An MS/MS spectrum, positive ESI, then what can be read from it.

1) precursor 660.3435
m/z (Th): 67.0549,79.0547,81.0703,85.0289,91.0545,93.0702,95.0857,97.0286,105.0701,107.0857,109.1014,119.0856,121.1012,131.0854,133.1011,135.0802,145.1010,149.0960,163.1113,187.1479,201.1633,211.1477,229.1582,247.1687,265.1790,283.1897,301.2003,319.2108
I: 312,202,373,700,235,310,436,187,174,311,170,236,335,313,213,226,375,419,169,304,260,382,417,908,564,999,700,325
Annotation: Low-mass fragments fit 149.0960 C10H13O+, 145.1010 C11H13+, 135.0802 C9H11O+, 133.1011 C10H13+, 131.0854 C10H11+, 121.1012 C9H13+, 119.0856 C9H11+, 109.1014 C8H13+, 107.0857 C8H11+, 105.0701 C8H9+, 97.0286 C5H5O2+, 95.0857 C7H11+, 93.0702 C7H9+, 91.0545 C7H7+, 85.0289 C4H5O2+, 81.0703 C6H9+, 79.0547 C6H7+, 67.0549 C5H7+. Possible markers: 91.0545 (benzyl or tropylium). Formula candidates: C41H46N3O5+, score 0.15. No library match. Collision energy 27.5.

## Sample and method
Study organism: Illicium henryi
Acquired on: Q Exactive
Dataset: Reference metabolome of Illicium henryi, several tissues, redundant spectra removed
